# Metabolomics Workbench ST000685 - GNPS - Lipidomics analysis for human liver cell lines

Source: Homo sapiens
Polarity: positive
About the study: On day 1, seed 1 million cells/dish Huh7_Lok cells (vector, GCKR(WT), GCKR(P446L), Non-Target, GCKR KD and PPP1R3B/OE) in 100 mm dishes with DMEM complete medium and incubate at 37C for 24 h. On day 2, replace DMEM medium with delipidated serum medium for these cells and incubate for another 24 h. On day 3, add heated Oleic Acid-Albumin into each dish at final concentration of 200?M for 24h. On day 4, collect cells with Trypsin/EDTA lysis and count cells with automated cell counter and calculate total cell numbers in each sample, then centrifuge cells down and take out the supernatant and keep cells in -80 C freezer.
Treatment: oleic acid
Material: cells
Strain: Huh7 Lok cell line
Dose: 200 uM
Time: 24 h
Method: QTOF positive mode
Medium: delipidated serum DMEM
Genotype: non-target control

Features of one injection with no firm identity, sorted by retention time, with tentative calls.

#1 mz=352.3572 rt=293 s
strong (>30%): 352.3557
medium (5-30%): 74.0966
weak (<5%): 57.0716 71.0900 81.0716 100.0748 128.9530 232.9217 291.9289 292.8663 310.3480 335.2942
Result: Ranked ion formulas (unconfirmed): C23H46NO+ 0.58. Top candidate: [M+H]+ of C23H45NO. Under C23H46NO+: main product ions: 100.0748 C5H10NO+, 74.0966 C4H12N+.

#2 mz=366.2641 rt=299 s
strong (>30%): 88.1125 [C5H14N+]
medium (5-30%): 366.2665 [precursor]
weak (<5%): 203.0508 204.0587 279.0951 280.2984 284.2982
Result: Best ion formula, uncertain: C21H36NO4+. This scan alone may not settle the call. Estimated probability 0.67.

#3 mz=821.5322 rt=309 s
strong (>30%): 339.2894 [C21H39O3+] 821.5319 [precursor]
medium (5-30%): 385.2742 [C25H37O3+] 649.5186
weak (<5%): 293.2249 311.2360 [C22H31O+] 460.2441 481.2342 [C25H38O7P+] 483.2487 638.4847 762.4779 785.5204 786.5246 803.5221 [C46H76O9P+ (loss of H2O)]
Result: Best ion formula, uncertain: C46H78O10P+.

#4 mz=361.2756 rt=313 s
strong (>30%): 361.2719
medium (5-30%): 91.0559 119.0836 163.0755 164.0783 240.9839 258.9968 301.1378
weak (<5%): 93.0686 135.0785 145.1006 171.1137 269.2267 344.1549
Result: Best ion formula, uncertain: C23H37O3+.

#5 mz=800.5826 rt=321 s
strong (>30%): 800.5756 [precursor]
medium (5-30%): 184.0719 [C5H15NO4P+] 617.4526 [C34H66O7P+] 741.4463
weak (<5%): 595.4736 601.5171 [C39H69O4+] 617.5026 [C39H70O3P+] 625.5138 682.4451 741.5005 [C41H74O9P+ (loss of C3H9N)] 766.5312 [C43H77NO8P+ (loss of CH6O)] 782.5557 797.9766 798.0104
Result: Tentatively the lipid PC 36:3;O (C44H82NO9P, [M+H]+). This ion alone may not settle the call. Estimated probability 0.53.

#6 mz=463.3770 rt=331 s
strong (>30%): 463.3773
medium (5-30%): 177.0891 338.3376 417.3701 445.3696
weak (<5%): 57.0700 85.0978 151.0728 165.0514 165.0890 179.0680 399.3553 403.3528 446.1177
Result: Precursor loses CH2O2 to 417.3701, C2H4O2 to 403.3528. Low-mass fragments fit 57.0700 C4H9+.

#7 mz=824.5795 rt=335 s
strong (>30%): 824.5777 [precursor]
medium (5-30%): 641.5120 765.5029 [C41H75NaO9P+ (loss of C3H9N)]
weak (<5%): 184.0704 625.5168 639.5229 639.5434 739.5099 821.9213
Result: Tentatively the lipid PC 36:2;O (C44H84NO9P, [M+Na]+). This scan alone may not settle the call. Estimated probability 0.66.

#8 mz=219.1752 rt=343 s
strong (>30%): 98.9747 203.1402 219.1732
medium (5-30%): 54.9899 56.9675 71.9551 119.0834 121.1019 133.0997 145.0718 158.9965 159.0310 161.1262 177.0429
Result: The ion is C15H23O+. This scan alone may not settle the call. Some main peaks are unassigned, so the spectrum may be mixed.

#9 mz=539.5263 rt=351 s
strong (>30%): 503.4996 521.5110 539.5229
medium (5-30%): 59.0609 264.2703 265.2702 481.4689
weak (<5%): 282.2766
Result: Precursor loses H2O to 521.5110. Low-mass fragments fit 59.0609 C2H7N2+.

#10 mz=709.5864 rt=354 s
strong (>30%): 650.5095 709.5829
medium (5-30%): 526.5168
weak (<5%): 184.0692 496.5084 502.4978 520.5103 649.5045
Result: Ranked ion formulas (unconfirmed): C38H82N2O7P+ 0.13. Precursor loses C3H9N to 650.5095.

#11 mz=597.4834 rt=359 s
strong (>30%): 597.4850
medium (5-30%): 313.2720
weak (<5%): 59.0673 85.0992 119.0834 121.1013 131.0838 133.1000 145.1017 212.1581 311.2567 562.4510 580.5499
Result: Low-mass fragments fit 133.1000 C10H13+, 121.1013 C9H13+.

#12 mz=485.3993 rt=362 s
strong (>30%): 165.0898 [C10H13O2+] 321.3140 [C22H41O+] 485.3982 [precursor]
medium (5-30%): 149.0585 [C9H9O2+]
weak (<5%): 59.0613 93.0715 97.0640 111.0818 121.0278 [C7H5O2+] 135.1171 175.1113 303.3063 467.3944 483.8513
Result: Best ion formula, uncertain: C32H53O3+. Estimated probability 0.66.

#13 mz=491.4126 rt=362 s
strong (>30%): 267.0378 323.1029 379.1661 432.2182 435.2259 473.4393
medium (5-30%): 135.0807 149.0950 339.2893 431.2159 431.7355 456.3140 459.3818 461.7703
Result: Precursor loses CH4O to 459.3818. Low-mass fragments fit 135.0807 C9H11O+.

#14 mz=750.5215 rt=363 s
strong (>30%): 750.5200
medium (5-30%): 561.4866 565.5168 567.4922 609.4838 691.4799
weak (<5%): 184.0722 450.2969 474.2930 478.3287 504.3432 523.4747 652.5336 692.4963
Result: Best ion formula, uncertain: C41H78KNO6P+. This ion alone may not settle the call.

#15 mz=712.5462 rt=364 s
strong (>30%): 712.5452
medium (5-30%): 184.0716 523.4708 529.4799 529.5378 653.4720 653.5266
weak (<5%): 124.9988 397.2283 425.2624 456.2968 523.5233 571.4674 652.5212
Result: Precursor loses C3H9N to 653.4720, C2H4O2 to 652.5212.

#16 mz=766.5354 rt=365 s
strong (>30%): 766.5363 [precursor]
medium (5-30%): 583.4686 625.5109 [C39H70NaO4+] 707.4633 [C38H69NaO8P+ (loss of C3H9N)]
weak (<5%): 146.9808 [C2H5NaO4P+] 184.0728 339.2846 [C19H40NaO3+] 340.2941 [C22H39NNa+] 561.4890 623.4989 624.5092 754.5366 755.5305
Result: C41H78NNaO8P+; most likely C41H78NO8P as [M+Na]+. No structure assigned. Class: Glycerophospholipids. This scan alone may not settle the call. Estimated probability 0.89.

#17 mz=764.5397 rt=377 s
strong (>30%): 579.5339 [C37H71O4+] 623.5032 764.5347 [precursor]
Result: Best ion formula, uncertain: C40H79NO10P+. This scan alone may not settle the call. Estimated probability 0.71.

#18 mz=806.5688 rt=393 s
strong (>30%): 806.5647 [precursor]
medium (5-30%): 623.4999 747.4921 [C43H72O8P+ (loss of C3H9N)]
weak (<5%): 146.9811 601.5173 [C39H69O4+] 803.9650
Result: Best ion formula, uncertain: C46H81NO8P+. Estimated probability 0.76.

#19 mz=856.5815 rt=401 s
strong (>30%): 856.5813 [precursor]
medium (5-30%): 673.5147 797.5067 [C45H75NaO8P+ (loss of C3H9N)]
weak (<5%): 146.9805 184.0724 651.5323 853.8258
Result: C48H84NNaO8P+; most likely C48H84NO8P as [M+Na]+. No structure assigned. Class: Glycerophospholipids. Estimated probability 0.88.

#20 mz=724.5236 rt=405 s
strong (>30%): 361.2744 724.5259 [precursor]
medium (5-30%): 364.2610 583.5096 [C39H67O3+]
weak (<5%): 203.1792 [C15H23+] 266.2840 269.2253 279.2714 484.2823 [C25H43NO6P+] 578.5173 600.5057 706.5134 [C41H73NO6P+ (loss of H2O)]
Result: Tentatively the lipid PE O-36:5 (C41H74NO7P, [M+H]+). Estimated probability 0.59.

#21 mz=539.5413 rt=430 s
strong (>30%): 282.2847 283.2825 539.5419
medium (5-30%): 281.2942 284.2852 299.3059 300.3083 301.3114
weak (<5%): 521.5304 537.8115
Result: The ion is C34H69N2O2+. What was isolated is the M+2 isotope of that ion.

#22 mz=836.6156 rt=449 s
strong (>30%): 836.6148 [precursor]
medium (5-30%): 653.5479 777.5403 [C43H79NaO8P+ (loss of C3H9N)]
weak (<5%): 146.9802 [C2H5NaO4P+] 631.5652 833.9258
Result: Probably PC 38:2, C46H88NO8P, as [M+Na]+. This ion alone may not settle the call. Estimated probability 0.78.

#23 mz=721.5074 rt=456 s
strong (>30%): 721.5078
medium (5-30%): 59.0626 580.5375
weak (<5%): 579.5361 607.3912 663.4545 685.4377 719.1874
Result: Best ion formula, uncertain: C44H70N2O4P+. This ion alone may not settle the call.

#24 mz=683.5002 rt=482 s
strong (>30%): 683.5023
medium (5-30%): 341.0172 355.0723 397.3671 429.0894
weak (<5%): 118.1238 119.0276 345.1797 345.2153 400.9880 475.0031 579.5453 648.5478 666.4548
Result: Best ion formula, uncertain: C39H72O7P+. This scan alone may not settle the call.

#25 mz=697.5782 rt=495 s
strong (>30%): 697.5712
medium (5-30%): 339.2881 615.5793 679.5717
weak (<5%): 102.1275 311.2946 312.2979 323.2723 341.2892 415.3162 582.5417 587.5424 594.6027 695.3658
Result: The ion is C45H77O5+. This ion alone may not settle the call.

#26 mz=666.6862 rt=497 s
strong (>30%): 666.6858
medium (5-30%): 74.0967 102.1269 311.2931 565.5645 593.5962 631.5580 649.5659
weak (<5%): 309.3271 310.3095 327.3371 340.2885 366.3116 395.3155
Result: Low-mass fragments fit 102.1269 C6H16N+, 74.0967 C4H12N+.

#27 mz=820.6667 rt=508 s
strong (>30%): 820.6647 [precursor]
medium (5-30%): 184.0721 [C9H12O4+•] 521.3832 [C31H53O6+] 523.4003 [C31H55O6+] 601.5187 [C39H69O4+] 803.6797
weak (<5%): 185.0749 495.3764 549.4168 575.4968 603.5362 [C39H71O4+] 760.4637 761.6334 771.5997
Result: C49H90NO8+; most likely C49H86O8 as [M+NH4]+. No structure assigned. Estimated probability 0.78.

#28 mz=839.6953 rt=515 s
strong (>30%): 839.6948 [precursor]
medium (5-30%): 656.6301 780.6243 [C44H88NNaO6P+ (loss of C3H9N)]
weak (<5%): 184.0724 655.6150 762.5092 774.5468 779.5319 779.5707 792.5629 804.5755
Result: Probably SM 42:0;O2, C47H97N2O6P, as [M+Na]+. Estimated probability 0.89.

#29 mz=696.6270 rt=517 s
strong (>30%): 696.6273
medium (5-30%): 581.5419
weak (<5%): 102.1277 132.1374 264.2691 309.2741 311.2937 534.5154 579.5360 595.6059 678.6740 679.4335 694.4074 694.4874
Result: Low-mass fragments fit 132.1374 C7H18NO+, 102.1277 C6H16N+.
